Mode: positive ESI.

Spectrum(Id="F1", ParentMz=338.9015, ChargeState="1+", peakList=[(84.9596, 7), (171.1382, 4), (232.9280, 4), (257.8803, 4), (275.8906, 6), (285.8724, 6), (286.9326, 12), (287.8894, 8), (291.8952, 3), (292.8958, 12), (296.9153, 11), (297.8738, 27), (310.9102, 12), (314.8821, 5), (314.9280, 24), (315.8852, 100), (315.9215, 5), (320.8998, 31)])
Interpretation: Likely inorganic or metal-containing ion. RT = 0.2 min

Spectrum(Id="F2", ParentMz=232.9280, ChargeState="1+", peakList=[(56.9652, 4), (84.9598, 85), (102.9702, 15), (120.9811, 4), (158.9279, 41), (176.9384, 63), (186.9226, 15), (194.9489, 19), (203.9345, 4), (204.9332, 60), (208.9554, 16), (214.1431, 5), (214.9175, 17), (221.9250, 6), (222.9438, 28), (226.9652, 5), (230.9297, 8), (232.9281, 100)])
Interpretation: Likely inorganic or metal-containing ion. RT = 0.2 min

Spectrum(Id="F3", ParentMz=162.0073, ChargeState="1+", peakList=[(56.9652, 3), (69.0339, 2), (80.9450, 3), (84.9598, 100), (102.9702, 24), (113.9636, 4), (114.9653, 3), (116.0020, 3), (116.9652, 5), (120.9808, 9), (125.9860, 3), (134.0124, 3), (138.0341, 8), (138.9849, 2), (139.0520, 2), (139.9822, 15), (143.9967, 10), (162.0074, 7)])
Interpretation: Likely metal adduct ion. RT = 0.2 min

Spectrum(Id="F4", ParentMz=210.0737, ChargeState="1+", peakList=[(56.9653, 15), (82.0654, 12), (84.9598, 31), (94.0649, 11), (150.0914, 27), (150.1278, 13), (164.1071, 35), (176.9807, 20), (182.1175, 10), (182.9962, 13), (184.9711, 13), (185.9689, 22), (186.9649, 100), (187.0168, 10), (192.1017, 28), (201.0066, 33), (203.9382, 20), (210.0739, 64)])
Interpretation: Tentative composition C8H13NNaO4+. Another ion of the same compound would help confirm this. Much of the strong signal is not assigned to this ion. RT = 0.2 min

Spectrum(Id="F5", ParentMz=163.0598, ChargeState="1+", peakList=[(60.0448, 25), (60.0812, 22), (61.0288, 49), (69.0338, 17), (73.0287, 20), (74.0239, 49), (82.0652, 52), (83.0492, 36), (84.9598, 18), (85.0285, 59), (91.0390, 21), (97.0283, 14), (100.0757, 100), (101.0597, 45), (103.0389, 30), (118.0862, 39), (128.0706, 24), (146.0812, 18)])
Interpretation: Precursor loses C2H4O2 to 103.0389. Fragment formulas: 103.0389 C4H7O3+, 101.0597 C5H9O2+, 91.0390 C3H7O3+, 85.0285 C4H5O2+, 83.0492 C5H7O+, 61.0288 C2H5O2+. Ion formula C6H11O5+; adduct and structure open. RT = 0.3 min

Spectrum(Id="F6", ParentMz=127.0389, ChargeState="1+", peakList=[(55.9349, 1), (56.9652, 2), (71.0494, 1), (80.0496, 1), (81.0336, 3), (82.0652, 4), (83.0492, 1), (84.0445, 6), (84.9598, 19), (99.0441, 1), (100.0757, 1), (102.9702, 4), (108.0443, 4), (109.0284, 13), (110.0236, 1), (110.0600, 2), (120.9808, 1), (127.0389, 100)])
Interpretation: Precursor loses H2O to 109.0284, CH2O2 to 81.0336. Fragments: 109.0284 C6H5O2+, 83.0492 C5H7O+, 81.0336 C5H5O+. Ion formula C6H7O3+; adduct and structure open. RT = 0.3 min

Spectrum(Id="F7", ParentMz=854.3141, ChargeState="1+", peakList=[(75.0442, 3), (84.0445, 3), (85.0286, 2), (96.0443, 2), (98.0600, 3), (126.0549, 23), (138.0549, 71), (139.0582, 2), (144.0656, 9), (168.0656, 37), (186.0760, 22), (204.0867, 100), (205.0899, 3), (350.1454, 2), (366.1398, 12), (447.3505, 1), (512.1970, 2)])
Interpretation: Assigned ions: 204.0867 C8H14NO5+, 138.0549 C7H8NO2+. C32H56NO25+; most likely C32H55NO25 as [M+H]+. No structure assigned. Likely class: Organooxygen compounds. RT = 0.3 min.
Ranked candidates for C32H55NO25 [M+H]+: CC(=O)NC1C(OC2C(O)C(CO)OC(OC3C(CO)OC(O)C(O)C3O)C2O)OC(CO)C(OC2OC(C)C(O)C(O)C2O)C1OC1OC(CO)C(O)C(O)C1O 5% | Glycan LNFP III, CC(=O)NC1C(OC2C(O)C(CO)OC(OC3C(CO)OC(O)C(O)C3O)C2O)OC(CO)C(OC2OC(CO)C(O)C(O)C2O)C1OC1OC(C)C(O)C(O)C1O 5% | CC(=O)NC1C(OC2C(CO)OC(OC3C(CO)OC(O)C(O)C3O)C(O)C2O)OC(CO)C(OC2OC(CO)C(O)C(O)C2O)C1OC1OC(C)C(O)C(O)C1O 4% | Lacto-N-fucopentaose-2, CC(=O)NC1C(OC2C(O)C(CO)OC(OC(C(O)CO)C(O)C(O)C=O)C2O)OC(CO)C(OC2OC(C)C(O)C(O)C2O)C1OC1OC(CO)C(O)C(O)C1O 4% | not listed 82%

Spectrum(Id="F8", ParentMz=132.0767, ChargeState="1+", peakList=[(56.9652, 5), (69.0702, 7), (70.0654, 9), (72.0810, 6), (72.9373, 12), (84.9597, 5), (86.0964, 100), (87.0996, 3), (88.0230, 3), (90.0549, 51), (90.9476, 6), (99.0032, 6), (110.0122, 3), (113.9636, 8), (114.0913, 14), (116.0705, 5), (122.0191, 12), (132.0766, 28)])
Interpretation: Ion formula C4H10N3O2+; adduct and structure open. This scan alone may not settle the call. Much of the strong signal is not assigned to this ion. RT = 0.3 min

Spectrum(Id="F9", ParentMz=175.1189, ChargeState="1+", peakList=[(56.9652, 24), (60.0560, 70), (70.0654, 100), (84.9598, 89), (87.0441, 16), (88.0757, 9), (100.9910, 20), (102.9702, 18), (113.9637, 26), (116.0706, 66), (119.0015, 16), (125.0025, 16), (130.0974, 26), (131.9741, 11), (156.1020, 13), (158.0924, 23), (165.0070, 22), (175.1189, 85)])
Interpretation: Precursor loses NH3 to 158.0924, CH3NO to 130.0974. Fragments: 130.0974 C5H12N3O+, 116.0706 C5H10NO2+, 70.0654 C4H8N+. [M+H]+ of C6H14N4O2; best candidate, uncertain: Arginine, NC(N)=NCCCC(N)C(=O)O. Likely class: Carboxylic acids and derivatives. RT = 0.3 min.
Ranked candidates for C6H14N4O2 [M+H]+: Arginine, NC(N)=NCCCC(N)C(=O)O 70% | not listed 30%

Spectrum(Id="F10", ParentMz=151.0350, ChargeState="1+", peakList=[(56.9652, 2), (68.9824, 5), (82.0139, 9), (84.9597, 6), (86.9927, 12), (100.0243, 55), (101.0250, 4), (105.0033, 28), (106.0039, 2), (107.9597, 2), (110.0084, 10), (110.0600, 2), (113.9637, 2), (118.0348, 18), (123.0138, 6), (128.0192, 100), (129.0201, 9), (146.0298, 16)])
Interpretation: Reads as magnesium adduct ion (MgC5H7N2O2+). RT = 0.3 min

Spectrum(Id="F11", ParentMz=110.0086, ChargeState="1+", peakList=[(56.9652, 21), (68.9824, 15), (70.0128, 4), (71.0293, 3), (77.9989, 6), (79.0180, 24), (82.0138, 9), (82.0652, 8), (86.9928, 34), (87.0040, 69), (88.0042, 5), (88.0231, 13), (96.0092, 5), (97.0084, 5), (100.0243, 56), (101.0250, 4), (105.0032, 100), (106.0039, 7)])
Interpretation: Reads as magnesium adduct ion (MgC3H4NO2+). RT = 0.3 min

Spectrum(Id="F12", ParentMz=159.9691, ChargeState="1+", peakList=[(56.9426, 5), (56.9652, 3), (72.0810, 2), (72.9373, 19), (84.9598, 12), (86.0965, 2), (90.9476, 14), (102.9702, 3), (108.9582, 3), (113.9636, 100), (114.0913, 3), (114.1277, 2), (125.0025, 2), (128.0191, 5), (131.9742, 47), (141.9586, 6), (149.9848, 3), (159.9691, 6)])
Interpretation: Likely inorganic or metal-containing ion. RT = 0.3 min

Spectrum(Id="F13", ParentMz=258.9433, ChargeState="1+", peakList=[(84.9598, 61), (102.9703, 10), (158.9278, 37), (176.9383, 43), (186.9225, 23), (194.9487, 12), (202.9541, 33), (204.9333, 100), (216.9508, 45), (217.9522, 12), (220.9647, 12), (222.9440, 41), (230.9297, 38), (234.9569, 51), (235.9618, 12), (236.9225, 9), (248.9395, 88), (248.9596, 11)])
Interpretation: Likely inorganic or metal-containing ion. RT = 0.3 min

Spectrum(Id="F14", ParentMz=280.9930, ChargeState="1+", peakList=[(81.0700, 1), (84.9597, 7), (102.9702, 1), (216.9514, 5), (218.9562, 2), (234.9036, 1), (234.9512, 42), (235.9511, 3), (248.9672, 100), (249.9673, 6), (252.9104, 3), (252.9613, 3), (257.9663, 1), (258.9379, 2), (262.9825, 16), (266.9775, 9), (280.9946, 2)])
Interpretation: Likely inorganic or metal-containing ion. RT = 0.3 min

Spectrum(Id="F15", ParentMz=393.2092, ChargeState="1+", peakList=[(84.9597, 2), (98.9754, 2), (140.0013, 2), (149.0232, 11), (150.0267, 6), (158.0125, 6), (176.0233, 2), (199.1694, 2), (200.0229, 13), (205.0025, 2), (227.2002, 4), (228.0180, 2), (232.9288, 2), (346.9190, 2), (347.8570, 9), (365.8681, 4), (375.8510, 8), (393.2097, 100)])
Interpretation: Ion formula C16H34NaO9+; adduct and structure open. Another ion of the same compound would help confirm this. RT = 0.3 min

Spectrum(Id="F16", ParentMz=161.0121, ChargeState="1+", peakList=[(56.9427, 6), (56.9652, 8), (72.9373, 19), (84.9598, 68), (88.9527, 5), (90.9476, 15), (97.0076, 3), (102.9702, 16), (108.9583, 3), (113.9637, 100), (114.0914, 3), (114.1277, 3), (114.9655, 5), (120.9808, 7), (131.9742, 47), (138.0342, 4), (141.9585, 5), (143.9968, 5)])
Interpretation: Reads as calcium adduct ion (CaC4H9O4+). This scan alone may not settle the call. RT = 0.3 min

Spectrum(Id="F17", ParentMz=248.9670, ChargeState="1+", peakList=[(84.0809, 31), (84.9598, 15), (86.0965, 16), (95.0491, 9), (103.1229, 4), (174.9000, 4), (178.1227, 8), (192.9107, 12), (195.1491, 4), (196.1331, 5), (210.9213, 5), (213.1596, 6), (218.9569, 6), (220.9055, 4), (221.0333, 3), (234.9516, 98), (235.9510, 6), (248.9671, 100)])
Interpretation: Likely inorganic or metal-containing ion. RT = 0.3 min

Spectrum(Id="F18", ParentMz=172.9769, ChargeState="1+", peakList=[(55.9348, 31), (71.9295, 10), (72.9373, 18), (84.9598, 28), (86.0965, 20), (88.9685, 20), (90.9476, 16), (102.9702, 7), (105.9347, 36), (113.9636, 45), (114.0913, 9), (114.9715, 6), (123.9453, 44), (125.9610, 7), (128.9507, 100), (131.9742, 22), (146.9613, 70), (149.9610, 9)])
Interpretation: Likely inorganic or metal-containing ion. RT = 0.3 min

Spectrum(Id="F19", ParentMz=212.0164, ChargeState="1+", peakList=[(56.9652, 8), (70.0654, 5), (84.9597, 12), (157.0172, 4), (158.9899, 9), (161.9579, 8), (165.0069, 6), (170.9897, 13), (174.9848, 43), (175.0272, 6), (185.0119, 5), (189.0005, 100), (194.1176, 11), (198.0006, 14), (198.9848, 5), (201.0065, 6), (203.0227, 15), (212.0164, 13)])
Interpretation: Reads as calcium adduct ion (CaC6H10N3OS+). RT = 0.3 min

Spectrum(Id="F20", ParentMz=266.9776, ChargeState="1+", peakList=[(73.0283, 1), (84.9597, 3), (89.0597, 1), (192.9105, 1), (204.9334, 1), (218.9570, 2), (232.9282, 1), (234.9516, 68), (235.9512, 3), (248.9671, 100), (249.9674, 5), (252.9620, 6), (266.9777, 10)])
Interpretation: Likely inorganic or metal-containing ion. RT = 0.3 min

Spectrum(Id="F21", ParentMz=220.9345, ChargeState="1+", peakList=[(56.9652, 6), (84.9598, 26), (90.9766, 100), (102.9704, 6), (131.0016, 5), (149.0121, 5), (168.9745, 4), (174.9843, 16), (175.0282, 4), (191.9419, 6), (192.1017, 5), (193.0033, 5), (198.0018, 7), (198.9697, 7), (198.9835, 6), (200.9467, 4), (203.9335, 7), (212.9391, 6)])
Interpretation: Likely inorganic or metal-containing ion. RT = 0.3 min

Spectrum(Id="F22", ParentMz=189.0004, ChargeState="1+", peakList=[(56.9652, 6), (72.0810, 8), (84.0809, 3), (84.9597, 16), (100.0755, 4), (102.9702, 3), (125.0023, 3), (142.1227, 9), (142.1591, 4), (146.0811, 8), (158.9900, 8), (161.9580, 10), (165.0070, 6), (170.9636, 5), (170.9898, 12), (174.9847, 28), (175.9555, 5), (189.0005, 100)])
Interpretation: Reads as calcium adduct ion (CaC4H9N2O2S+). RT = 0.4 min

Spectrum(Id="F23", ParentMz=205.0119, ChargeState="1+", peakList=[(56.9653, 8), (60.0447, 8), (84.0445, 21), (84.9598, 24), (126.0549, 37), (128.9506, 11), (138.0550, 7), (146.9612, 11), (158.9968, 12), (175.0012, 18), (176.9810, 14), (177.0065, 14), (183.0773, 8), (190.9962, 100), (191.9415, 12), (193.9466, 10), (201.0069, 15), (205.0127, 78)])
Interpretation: Precursor loses C2H4 to 176.9810, CH2O to 175.0012. Small ions: 138.0550 C7H8NO2+, 60.0447 C2H6NO+. No confident formula. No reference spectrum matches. RT = 0.4 min

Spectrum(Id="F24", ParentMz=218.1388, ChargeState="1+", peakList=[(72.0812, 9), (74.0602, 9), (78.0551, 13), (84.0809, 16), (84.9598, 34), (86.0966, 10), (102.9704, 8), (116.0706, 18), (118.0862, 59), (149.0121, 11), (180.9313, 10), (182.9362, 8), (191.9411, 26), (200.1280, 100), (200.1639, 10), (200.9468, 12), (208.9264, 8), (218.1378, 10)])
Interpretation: Precursor loses H2O to 200.1280. Assigned ions: 200.1280 C10H18NO3+, 118.0862 C5H12NO2+, 116.0706 C5H10NO2+, 84.0809 C5H10N+. Tentative composition C10H20NO4+. RT = 0.4 min

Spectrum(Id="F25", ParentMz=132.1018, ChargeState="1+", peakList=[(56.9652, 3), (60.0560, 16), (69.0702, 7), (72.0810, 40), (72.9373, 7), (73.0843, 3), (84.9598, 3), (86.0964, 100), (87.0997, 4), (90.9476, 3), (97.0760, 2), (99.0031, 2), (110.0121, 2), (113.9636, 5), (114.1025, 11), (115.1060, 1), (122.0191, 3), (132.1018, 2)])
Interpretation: Precursor loses CH2O2 to 86.0964, C2H4O2 to 72.0810. C6H14NO2+; most likely C6H13NO2 as [M+H]+. No structure assigned. Likely class: Carboxylic acids and derivatives. This scan alone may not settle the call. RT = 0.4 min.
Ranked candidates for C6H13NO2 [M+H]+: Leucine, CC(C)CC(N)C(=O)O 26% | Isoleucine, CCC(C)C(N)C(=O)O 11% | Norleucine, CCCCC(N)C(=O)O 5% | not listed 58%

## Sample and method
Mass spectrometer: Q Exactive
Study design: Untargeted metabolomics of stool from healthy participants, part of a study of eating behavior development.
Method: C18 RP-UHPLC, Q Exactive, positive mode
Run type: blank
Project: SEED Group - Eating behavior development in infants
